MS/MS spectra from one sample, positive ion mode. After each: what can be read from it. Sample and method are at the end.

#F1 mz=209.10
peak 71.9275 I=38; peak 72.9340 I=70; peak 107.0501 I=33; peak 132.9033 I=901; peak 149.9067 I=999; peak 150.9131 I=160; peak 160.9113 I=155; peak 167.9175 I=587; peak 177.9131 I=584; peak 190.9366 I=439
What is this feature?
Reads as inorganic or metal-containing ion. Estimated probability 0.80. RT 489 s.

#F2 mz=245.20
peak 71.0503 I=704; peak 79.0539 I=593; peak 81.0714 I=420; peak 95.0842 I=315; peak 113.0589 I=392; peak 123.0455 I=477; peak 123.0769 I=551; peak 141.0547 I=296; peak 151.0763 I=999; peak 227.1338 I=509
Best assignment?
Reads as inorganic or metal-containing ion. A better scan would help confirm this. Estimated probability 0.78. RT 489 s.

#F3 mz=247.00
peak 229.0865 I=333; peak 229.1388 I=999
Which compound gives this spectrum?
Reads as inorganic or metal-containing ion. A better scan would help confirm this. Estimated probability 0.78. RT 489 s.

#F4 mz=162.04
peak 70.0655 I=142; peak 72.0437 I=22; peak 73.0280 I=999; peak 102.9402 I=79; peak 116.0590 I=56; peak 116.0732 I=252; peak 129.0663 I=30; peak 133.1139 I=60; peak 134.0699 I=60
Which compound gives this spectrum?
By mass alone: 73.0280 C3H5O2+. No confident formula. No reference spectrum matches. RT 490 s.

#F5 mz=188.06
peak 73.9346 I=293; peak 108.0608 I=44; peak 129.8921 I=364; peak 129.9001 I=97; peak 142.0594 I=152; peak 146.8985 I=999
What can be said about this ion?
Reads as inorganic or metal-containing ion. A better scan would help confirm this. Estimated probability 0.78. RT 490 s.

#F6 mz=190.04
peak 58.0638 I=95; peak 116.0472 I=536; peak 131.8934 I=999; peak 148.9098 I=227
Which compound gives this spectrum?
Reads as inorganic or metal-containing ion. A better scan would help confirm this. Estimated probability 0.78. RT 490 s.

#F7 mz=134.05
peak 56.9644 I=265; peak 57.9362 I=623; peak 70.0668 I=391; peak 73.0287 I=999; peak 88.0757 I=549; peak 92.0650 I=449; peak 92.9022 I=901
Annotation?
Reads as inorganic or metal-containing ion. A better scan would help confirm this. Estimated probability 0.78. RT 490 s.

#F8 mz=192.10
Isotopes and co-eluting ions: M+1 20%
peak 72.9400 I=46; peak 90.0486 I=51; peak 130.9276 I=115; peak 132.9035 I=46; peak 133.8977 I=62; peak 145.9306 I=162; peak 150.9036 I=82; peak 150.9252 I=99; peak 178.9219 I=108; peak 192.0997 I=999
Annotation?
Reads as inorganic or metal-containing ion. A better scan would help confirm this. Estimated probability 0.78. RT 490 s.

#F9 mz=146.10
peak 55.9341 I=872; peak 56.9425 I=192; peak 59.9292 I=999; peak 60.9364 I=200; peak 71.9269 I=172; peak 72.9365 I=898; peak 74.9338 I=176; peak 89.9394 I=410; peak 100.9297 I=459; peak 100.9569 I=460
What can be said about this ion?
Reads as inorganic or metal-containing ion. Estimated probability 0.80. RT 491 s.

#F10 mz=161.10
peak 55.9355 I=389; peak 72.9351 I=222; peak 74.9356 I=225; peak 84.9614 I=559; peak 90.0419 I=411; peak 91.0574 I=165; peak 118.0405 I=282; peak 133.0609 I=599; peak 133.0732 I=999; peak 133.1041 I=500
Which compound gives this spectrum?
Reads as inorganic or metal-containing ion. A better scan would help confirm this. Estimated probability 0.78. RT 491 s.

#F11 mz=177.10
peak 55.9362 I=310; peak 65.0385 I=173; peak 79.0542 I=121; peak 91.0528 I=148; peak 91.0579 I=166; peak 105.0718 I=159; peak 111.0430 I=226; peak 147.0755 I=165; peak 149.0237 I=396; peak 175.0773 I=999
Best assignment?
Reads as inorganic or metal-containing ion. A better scan would help confirm this. Estimated probability 0.78. RT 491 s.

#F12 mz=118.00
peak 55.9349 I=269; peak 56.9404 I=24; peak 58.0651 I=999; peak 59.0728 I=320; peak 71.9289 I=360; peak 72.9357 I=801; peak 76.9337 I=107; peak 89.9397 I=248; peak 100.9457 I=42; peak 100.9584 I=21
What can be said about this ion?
Reads as inorganic or metal-containing ion. Estimated probability 0.80. RT 491 s.

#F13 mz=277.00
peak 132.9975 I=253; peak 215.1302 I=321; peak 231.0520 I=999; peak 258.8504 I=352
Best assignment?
Reads as inorganic or metal-containing ion. A better scan would help confirm this. Estimated probability 0.78. RT 491 s.

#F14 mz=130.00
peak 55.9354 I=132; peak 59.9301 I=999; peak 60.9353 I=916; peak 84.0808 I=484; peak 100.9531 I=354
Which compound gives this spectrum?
Reads as inorganic or metal-containing ion. A better scan would help confirm this. Estimated probability 0.78. RT 491 s.

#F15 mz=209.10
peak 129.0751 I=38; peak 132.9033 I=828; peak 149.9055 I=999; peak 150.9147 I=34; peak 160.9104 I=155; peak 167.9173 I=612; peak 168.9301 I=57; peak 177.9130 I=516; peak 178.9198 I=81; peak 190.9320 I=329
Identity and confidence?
Reads as inorganic or metal-containing ion. Estimated probability 0.80. RT 492 s.

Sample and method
Organism: Mus musculus
Instrument: ABI Sciex 5600 TripleTOF
Run details: treatment: none (chow diet); material: serum; genotype: Ahr heterozygous (Ahr+/-); chromatography: Reversed phase; ACQUITY UPLC BEH C18 (100 x 2.1mm,1.7um)
Data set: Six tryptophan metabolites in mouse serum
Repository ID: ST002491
